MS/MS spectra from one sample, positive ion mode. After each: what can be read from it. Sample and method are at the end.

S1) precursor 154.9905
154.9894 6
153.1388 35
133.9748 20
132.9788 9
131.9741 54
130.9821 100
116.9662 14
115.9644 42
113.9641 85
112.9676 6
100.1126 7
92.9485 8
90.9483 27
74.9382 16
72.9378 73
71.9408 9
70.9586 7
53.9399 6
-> Likely inorganic or metal-containing ion. (p = 0.80). Eluted at 484 s.

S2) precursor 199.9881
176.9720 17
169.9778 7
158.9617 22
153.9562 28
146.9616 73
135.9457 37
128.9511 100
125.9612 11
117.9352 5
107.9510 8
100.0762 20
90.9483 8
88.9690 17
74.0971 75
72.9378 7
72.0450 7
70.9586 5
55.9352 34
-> Likely inorganic or metal-containing ion. (p = 0.80). Eluted at 480 s.

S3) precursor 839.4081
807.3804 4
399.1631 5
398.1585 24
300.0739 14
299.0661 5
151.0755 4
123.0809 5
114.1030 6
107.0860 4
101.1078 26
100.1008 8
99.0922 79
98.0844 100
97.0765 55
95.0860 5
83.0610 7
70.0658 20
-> Tentatively COC1C=COC2(C)Oc3c(C)c(O)c4c(O)c(c(C=NN5CCN(C)CC5)c(O)c4c3C2=O)NC(=O)C(CO)=CC=CC(C)C(O)C(C)C(O)C(C)C(OC(C)=O)C1C or a related isomer (C43H58N4O13, [M+H]+). (p = 0.52). Eluted at 478 s.
Peak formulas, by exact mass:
- 70.0658: C4H8N+
- 83.0610: C4H7N2+
- 95.0860: C7H11+
- 97.0765: C5H9N2+
- 99.0922: C5H11N2+
- 101.1078: C5H13N2+
- 107.0860: C8H11+
- 114.1030: C5H12N3+
- 123.0809: C8H11O+
- 151.0755: C9H11O2+
- 299.0661: C15H11N2O5+
- 300.0739: C15H12N2O5+•
- 807.3804: C42H55N4O12+ (loss of CH4O)

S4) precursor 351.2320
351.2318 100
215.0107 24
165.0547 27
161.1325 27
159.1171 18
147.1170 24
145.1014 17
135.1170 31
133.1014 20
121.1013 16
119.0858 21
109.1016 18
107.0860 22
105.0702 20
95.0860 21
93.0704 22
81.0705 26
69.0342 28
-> Tentatively Bufalin, CC12CCC(O)CC1CCC1C2CCC2(C)C(c3ccc(=O)oc3)CCC12O (C24H34O4, [M+H-2H2O]+). (p = 0.51). Eluted at 477 s.
Possible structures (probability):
- 0.51 Bufalin, CC12CCC(O)CC1CCC1C2CCC2(C)C(c3ccc(=O)oc3)CCC12O as [M+H-2H2O]+
- 0.21 CC12CCC3C(CCC4CC(O)CCC43C)C1CC=C2c1ccc(=O)oc1 as [M+H-H2O]+
- 0.07 CC12CCC(O)CC1CCC1C2CCC2(C)C3CCC12OC=C3C=CC(=O)O as [M+H-2H2O]+
- 0.05 CC12CCC(O)CC1CCC1C2CCC2(C)C1CC(O)C2c1ccc(=O)oc1 as [M+H-2H2O]+
- 0.16 none of these
Peak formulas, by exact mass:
- 69.0342: C4H5O+
- 81.0705: C6H9+
- 93.0704: C7H9+
- 95.0860: C7H11+
- 105.0702: C8H9+
- 107.0860: C8H11+
- 109.1016: C8H13+
- 119.0858: C9H11+
- 121.1013: C9H13+
- 133.1014: C10H13+
- 135.1170: C10H15+
- 145.1014: C11H13+
- 147.1170: C11H15+
- 159.1171: C12H15+
- 161.1325: C12H17+
- 351.2318: C24H31O2+ (precursor)

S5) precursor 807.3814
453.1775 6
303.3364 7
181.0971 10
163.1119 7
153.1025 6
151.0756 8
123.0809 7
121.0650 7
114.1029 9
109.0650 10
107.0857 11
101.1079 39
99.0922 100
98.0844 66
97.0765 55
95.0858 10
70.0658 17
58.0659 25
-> Tentatively COC1C=COC2(C)Oc3c4c(O)c5c(O)c(c(C=NN6CCN(C)CC6)c(O)c5c3C2=O)NC(=O)C(C)=CC=CC(C)C(O)C(C)C(O)C(C)C(OC(C)=O)C41C or a related isomer (C42H54N4O12, [M+H]+). Class: Naphthofurans. (p = 0.51). Eluted at 479 s.
Possible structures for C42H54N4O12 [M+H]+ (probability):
- 0.04 CC(=O)OC1C(C)C(O)C=COC2(C)Oc3c(C)c(O)c4c(c3C2=O)C(=O)C(C=NN2CCN(C)CC2)=C(NC(=O)C(C)=CC=CC(C)C(O)C(C)C(O)C1C)C4=O (in silico)
- 0.04 COC1C=COC2(C)Oc3c4c(O)c5c(O)c(c(C=NN6CCN(C)CC6)c(O)c5c3C2=O)NC(=O)C(C)=CC=CC(C)C(O)C(C)C(O)C(C)C(OC(C)=O)C41C
- 0.03 COC1C=COC2(C)Oc3c(C)c(O)c4c(c3C2=O)C(=O)c2c(NN3CCN(C)CC3)c(c(=O)[nH]c2=C4O)=CC=CC(C)C(O)C(C)C(O)C(C)C(OC(C)=O)C1C
- 0.89 none of these
Peak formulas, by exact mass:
- 58.0659: C3H8N+
- 70.0658: C4H8N+
- 95.0858: C7H11+
- 97.0765: C5H9N2+
- 99.0922: C5H11N2+
- 101.1079: C5H13N2+
- 107.0857: C8H11+
- 109.0650: C7H9O+
- 114.1029: C5H12N3+
- 121.0650: C8H9O+
- 123.0809: C8H11O+
- 151.0756: C9H11O2+
- 153.1025: C8H13N2O+
- 163.1119: C11H15O+
- 181.0971: C9H13N2O2+

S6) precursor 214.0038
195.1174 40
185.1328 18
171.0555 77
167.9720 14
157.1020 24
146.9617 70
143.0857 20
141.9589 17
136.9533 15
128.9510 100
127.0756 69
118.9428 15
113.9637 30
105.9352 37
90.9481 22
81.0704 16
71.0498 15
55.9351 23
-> Likely inorganic or metal-containing ion. (p = 0.80). Eluted at 480 s.

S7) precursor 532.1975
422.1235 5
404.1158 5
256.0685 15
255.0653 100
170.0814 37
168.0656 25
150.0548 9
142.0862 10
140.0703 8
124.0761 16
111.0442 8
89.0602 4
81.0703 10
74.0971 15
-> Fragments with one fitting formula: 170.0814 C8H12NO3+, 168.0656 C8H10NO3+, 150.0548 C8H8NO2+, 142.0862 C7H12NO2+, 124.0761 C7H10NO+, 111.0442 C6H7O2+, 81.0703 C6H9+. Eluted at 483 s.

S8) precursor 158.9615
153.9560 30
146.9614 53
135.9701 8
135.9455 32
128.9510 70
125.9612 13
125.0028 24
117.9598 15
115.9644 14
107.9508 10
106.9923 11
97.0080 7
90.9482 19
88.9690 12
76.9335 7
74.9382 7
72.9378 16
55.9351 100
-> Likely inorganic or metal-containing ion. (p = 0.80). Eluted at 478 s.

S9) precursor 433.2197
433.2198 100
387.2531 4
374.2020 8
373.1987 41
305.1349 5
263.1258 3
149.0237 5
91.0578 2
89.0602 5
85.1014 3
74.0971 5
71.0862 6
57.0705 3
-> Tentatively Forskolin, C=CC1(C)CC(=O)C2(O)C(C)(O1)C(OC(C)=O)C(O)C1C(C)(C)CCC(O)C12C (C22H34O7, [M+Na]+). Class: Prenol lipids. (p = 0.63). Eluted at 478 s.
Possible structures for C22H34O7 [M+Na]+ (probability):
- 0.63 Forskolin, C=CC1(C)CC(=O)C2(O)C(C)(O1)C(OC(C)=O)C(O)C1C(C)(C)CCC(O)C12C
- 0.15 Isoforskolin, C=CC1(C)CC(=O)C2(O)C(C)(O1)C(O)C(OC(C)=O)C1C(C)(C)CCC(O)C12C
- 0.22 none of these
Peak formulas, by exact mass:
- 57.0705: C4H9+
- 71.0862: C5H11+
- 85.1014: C6H13+
- 89.0602: C4H9O2+
- 149.0237: C8H5O3+
- 263.1258: C13H20NaO4+
- 373.1987: C20H30NaO5+ (loss of C2H4O2)
- 433.2198: C22H34NaO7+ (precursor)

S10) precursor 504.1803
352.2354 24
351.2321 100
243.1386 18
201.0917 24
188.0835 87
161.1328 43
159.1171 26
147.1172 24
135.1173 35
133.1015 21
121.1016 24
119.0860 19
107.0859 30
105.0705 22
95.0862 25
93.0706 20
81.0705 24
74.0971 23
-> Formula candidates: C24H30N3O7S+ (78% of fragment height). The first would be C24H29N3O7S as [M+H]+. Assuming C24H30N3O7S+: peaks explained: 243.1386 C16H19O2+, 201.0917 C13H13O2+, 161.1328 C12H17+, 159.1171 C12H15+, 147.1172 C11H15+, 135.1173 C10H15+, 133.1015 C10H13+, 121.1016 C9H13+, 119.0860 C9H11+, 107.0859 C8H11+, 105.0705 C8H9+, 95.0862 C7H11+, 93.0706 C7H9+, 81.0705 C6H9+, 74.0971 C4H12N+. Eluted at 477 s.

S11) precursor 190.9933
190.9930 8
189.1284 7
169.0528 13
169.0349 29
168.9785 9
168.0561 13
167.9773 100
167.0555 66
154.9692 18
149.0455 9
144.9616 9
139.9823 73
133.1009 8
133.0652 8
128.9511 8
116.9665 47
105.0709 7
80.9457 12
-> Likely inorganic or metal-containing ion. (p = 0.80). Eluted at 483 s.

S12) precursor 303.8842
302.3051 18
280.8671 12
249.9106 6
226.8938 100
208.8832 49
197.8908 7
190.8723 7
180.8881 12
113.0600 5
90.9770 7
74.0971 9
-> Likely inorganic or metal-containing ion. (p = 0.80). Eluted at 484 s.

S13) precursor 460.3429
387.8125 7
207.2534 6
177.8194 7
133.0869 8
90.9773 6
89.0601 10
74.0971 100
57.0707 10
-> Tentative composition C28H46NO4+. This scan alone may not settle the call. (p = 0.82). Eluted at 482 s.
Peak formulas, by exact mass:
- 57.0707: C4H9+
- 74.0971: C4H12N+

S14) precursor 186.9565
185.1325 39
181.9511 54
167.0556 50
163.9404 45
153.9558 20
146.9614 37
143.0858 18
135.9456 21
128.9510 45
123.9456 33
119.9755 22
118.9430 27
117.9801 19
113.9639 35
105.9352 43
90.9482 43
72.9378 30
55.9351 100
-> Likely inorganic or metal-containing ion. (p = 0.80). Eluted at 480 s.

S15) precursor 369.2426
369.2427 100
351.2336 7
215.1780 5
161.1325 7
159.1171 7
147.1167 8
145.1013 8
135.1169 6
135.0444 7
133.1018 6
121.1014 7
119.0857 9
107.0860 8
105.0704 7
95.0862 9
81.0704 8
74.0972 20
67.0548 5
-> C24H33O3+; most likely C24H32O3 as [M+H]+. No structure assigned. Class: Steroids and steroid derivatives. (p = 0.81). Eluted at 478 s.
Possible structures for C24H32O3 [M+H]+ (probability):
- 0.12 CC12CCC3C(CCC4CC(O)CCC43C)C1=CCC2c1ccc(=O)oc1
- 0.04 CC12CC=CCC1CCC1C2CCC2(C)C(c3ccc(=O)oc3)CCC12O
- 0.84 none of these
Peak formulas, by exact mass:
- 67.0548: C5H7+
- 81.0704: C6H9+
- 95.0862: C7H11+
- 105.0704: C8H9+
- 107.0860: C8H11+
- 119.0857: C9H11+
- 121.1014: C9H13+
- 133.1018: C10H13+
- 135.0444: C8H7O2+
- 135.1169: C10H15+
- 145.1013: C11H13+
- 147.1167: C11H15+
- 159.1171: C12H15+
- 161.1325: C12H17+
- 369.2427: C24H33O3+ (precursor)

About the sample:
Instrument: Q Exactive HF
Preparation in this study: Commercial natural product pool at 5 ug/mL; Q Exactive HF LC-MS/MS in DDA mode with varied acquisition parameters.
Material: commercial natural products pool
Method: DDA, isolation window setting 4
Dose: 5 ug/mL
Dataset: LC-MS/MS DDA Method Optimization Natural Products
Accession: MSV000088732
